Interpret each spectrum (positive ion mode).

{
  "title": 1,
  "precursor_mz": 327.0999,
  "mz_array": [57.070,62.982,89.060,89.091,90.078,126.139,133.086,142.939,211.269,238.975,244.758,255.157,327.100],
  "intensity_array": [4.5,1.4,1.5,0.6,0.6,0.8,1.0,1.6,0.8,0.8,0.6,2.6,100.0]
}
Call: Low-mass fragments fit 133.086 C6H13O3+, 89.060 C4H9O2+, 57.070 C4H9+. RT 22.8 min.

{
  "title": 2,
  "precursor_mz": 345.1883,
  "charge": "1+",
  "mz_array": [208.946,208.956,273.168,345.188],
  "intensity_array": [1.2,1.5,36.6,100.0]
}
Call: C15H30NaO7+; most likely C15H30O7 as [M+Na]+. No structure assigned. This scan alone may not settle the call. Confidence 0.91. RT 23.1 min.
Chance of each structure for C15H30O7 [M+Na]+: CCCCOCCOCCOCCOCCOCCC(=O)O: 45% | CC(O)COC(C)COC(C)COC(C)COCCC(=O)O: 3% | not listed: 52%
Peak assignments: 345.188 C15H30NaO7+ precursor | 273.168 C12H26NaO5+

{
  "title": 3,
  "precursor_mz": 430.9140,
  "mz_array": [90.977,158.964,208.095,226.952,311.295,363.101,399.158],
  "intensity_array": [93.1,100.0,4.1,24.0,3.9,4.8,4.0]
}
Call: Reads as salt cluster ion (C6H6O12Na7+). Confidence 0.84. RT 23.2 min.

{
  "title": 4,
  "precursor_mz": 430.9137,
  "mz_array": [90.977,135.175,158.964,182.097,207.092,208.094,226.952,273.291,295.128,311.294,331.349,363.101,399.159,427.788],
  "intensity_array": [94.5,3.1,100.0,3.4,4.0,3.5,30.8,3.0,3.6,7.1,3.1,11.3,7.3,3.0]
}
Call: Reads as salt cluster ion (C6H6O12Na7+). Confidence 0.84. RT 22.8 min.

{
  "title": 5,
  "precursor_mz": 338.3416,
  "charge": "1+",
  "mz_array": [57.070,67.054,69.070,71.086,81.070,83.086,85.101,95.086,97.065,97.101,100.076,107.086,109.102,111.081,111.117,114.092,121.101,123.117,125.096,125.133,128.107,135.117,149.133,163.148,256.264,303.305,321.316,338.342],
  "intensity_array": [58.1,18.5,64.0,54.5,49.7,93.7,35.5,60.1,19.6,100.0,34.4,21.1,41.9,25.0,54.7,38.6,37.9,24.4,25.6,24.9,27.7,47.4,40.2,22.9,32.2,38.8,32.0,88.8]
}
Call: C22H44NO+; most likely C22H43NO as [M+H]+. No structure assigned. Class: Fatty Acyls. Confidence 0.95. RT 23.1 min.
Peak assignments: 338.342 C22H44NO+ precursor | 321.316 C22H41O+ | 303.305 C22H39+ | 256.264 C16H34NO+ | 163.148 C12H19+ | 149.133 C11H17+ | 135.117 C10H15+ | 128.107 C7H14NO+ | 125.133 C9H17+ | 125.096 C8H13O+ | 123.117 C9H15+ | 121.101 C9H13+ | 114.092 C6H12NO+ | 111.117 C8H15+ | 111.081 C7H11O+ | 109.102 C8H13+ | 107.086 C8H11+ | 100.076 C5H10NO+ | 97.101 C7H13+ | 97.065 C6H9O+ | 95.086 C7H11+ | 85.101 C6H13+ | 83.086 C6H11+ | 81.070 C6H9+ | 71.086 C5H11+ | 69.070 C5H9+ | 67.054 C5H7+ | 57.070 C4H9+

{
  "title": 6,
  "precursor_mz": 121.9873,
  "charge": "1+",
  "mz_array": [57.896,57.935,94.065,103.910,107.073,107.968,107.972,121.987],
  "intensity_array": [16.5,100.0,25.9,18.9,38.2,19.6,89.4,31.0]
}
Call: Likely inorganic or metal-containing ion. Confidence 0.80. RT 23.1 min.

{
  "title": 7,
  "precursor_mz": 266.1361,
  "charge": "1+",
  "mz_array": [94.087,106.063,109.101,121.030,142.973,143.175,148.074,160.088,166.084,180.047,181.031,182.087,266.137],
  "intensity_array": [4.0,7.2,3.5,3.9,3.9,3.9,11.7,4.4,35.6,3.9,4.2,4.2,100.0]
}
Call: C12H21NNaO4+; most likely C12H21NO4 as [M+Na]+. No structure assigned. Confidence 0.73. RT 22.8 min.
Chance of each structure for C12H21NO4 [M+Na]+: CC(C)(C)OC(=O)N1CCCCC1CC(=O)O: 26% | CC(C)(C)OC(=O)NC1CCCCC1C(=O)O: 6% | CC(C)(C)OC(=O)N1CCCC(CC(=O)O)C1: 3% | not listed: 65%
Peak assignments: 266.137 C12H21NNaO4+ precursor | 166.084 C7H13NNaO2+ | 160.088 C11H12O+• | 148.074 C7H11NNaO+ | 109.101 C8H13+ | 106.063 C5H9NNa+

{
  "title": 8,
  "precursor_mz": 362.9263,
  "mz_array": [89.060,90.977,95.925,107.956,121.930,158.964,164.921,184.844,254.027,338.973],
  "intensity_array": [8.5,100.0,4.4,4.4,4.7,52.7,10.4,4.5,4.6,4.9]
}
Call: Reads as salt cluster ion (C5H5O10Na6+). Confidence 0.94. RT 22.9 min.

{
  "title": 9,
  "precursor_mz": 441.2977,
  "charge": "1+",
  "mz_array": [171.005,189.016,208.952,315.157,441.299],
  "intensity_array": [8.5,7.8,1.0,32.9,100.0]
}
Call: Tentatively Diisononyl phthalate, CC(C)CCCCCCOC(=O)c1ccccc1C(=O)OCCCCCCC(C)C or a related isomer (C26H42O4, [M+Na]+). Class: Benzene and substituted derivatives. Confidence 0.64. RT 22.9 min.
Chance of each structure for C26H42O4 [M+Na]+: Diisononyl phthalate, CC(C)CCCCCCOC(=O)c1ccccc1C(=O)OCCCCCCC(C)C: 64% | Bis(3,5,5-trimethylhexyl) phthalate, CC(CCOC(=O)c1ccccc1C(=O)OCCC(C)CC(C)(C)C)CC(C)(C)C: 9% | Dinonyl phthalate, CCCCCCCCCOC(=O)c1ccccc1C(=O)OCCCCCCCCC: 5% | Di(2,6-dimethyl-4-heptyl) phthalate, CC(C)CC(CC(C)C)OC(=O)c1ccccc1C(=O)OC(CC(C)C)CC(C)C: 4% | not listed: 18%
Peak assignments: 441.299 C26H42NaO4+ precursor | 315.157 C17H24NaO4+ | 189.016 C8H6NaO4+

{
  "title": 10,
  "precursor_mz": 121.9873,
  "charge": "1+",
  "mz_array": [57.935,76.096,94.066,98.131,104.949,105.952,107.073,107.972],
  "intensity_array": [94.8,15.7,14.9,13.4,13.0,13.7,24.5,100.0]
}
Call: Likely inorganic or metal-containing ion. Confidence 0.80. RT 22.9 min.

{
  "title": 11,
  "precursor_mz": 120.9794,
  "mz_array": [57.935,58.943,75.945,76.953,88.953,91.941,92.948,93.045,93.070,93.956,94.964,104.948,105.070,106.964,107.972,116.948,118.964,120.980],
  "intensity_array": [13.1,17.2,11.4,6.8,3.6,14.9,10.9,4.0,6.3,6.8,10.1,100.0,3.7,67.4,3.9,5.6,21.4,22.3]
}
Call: Likely inorganic or metal-containing ion. Confidence 0.80. RT 22.8 min.

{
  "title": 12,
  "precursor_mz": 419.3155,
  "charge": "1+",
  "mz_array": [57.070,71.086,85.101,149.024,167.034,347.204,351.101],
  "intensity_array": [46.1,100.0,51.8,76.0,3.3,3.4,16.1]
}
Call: Candidate ion formulas, none certain: C26H43O4+ (78% of fragment height). If C26H43O4+: main product ions: 149.024 C8H5O3+, 85.101 C6H13+, 71.086 C5H11+, 57.070 C4H9+. RT 23.0 min.

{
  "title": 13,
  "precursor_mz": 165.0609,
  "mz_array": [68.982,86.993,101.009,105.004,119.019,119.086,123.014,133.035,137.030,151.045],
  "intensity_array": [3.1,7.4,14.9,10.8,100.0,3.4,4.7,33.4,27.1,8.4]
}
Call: Reads as magnesium adduct ion (MgC4H13O5+). Confidence 0.94. RT 23.0 min.

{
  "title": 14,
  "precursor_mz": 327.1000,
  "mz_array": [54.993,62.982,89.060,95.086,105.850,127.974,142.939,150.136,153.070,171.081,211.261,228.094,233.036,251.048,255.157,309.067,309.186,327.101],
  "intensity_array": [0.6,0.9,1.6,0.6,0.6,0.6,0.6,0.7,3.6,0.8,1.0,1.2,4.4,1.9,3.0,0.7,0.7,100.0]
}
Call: Low-mass fragments fit 95.086 C7H11+, 89.060 C4H9O2+. RT 23.2 min.

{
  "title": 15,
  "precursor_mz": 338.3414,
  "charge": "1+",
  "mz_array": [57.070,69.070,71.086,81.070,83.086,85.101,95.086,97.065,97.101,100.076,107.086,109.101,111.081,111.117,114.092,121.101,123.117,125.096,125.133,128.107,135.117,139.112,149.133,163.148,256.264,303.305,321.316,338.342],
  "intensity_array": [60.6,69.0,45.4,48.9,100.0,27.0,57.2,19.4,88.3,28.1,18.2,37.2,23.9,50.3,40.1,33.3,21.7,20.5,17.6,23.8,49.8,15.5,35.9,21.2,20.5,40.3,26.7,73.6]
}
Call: C22H44NO+; most likely C22H43NO as [M+H]+. No structure assigned. Class: Fatty Acyls. Confidence 0.95. RT 23.3 min.
Peak assignments: 338.342 C22H44NO+ precursor | 321.316 C22H41O+ | 303.305 C22H39+ | 256.264 C16H34NO+ | 163.148 C12H19+ | 149.133 C11H17+ | 139.112 C9H15O+ | 135.117 C10H15+ | 128.107 C7H14NO+ | 125.133 C9H17+ | 125.096 C8H13O+ | 123.117 C9H15+ | 121.101 C9H13+ | 114.092 C6H12NO+ | 111.117 C8H15+ | 111.081 C7H11O+ | 109.101 C8H13+ | 107.086 C8H11+ | 100.076 C5H10NO+ | 97.101 C7H13+ | 97.065 C6H9O+ | 95.086 C7H11+ | 85.101 C6H13+ | 83.086 C6H11+ | 81.070 C6H9+ | 71.086 C5H11+ | 69.070 C5H9+ | 57.070 C4H9+

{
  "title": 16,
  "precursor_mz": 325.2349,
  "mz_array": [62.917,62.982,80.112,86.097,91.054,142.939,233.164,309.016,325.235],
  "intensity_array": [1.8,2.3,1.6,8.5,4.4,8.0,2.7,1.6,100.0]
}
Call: Low-mass fragments fit 91.054 C7H7+, 86.097 C5H12N+. RT 22.9 min.

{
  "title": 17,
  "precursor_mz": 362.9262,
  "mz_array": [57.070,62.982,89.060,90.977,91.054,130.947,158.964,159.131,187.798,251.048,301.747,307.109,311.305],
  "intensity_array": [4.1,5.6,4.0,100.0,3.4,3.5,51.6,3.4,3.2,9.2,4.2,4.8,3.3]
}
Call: Reads as salt cluster ion (C5H5O10Na6+). Confidence 0.94. RT 23.2 min.

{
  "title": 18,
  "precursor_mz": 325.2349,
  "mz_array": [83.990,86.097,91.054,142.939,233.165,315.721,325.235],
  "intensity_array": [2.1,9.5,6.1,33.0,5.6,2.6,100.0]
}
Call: Low-mass fragments fit 91.054 C7H7+, 86.097 C5H12N+. RT 23.1 min.

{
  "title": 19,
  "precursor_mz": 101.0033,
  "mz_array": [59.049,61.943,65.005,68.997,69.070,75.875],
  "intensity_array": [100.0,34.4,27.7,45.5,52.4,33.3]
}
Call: Composition C2H6NaOS+; not identified further. This ion alone may not settle the call. RT 22.9 min.

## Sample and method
Mass spectrometer: Q Exactive HF
Sample: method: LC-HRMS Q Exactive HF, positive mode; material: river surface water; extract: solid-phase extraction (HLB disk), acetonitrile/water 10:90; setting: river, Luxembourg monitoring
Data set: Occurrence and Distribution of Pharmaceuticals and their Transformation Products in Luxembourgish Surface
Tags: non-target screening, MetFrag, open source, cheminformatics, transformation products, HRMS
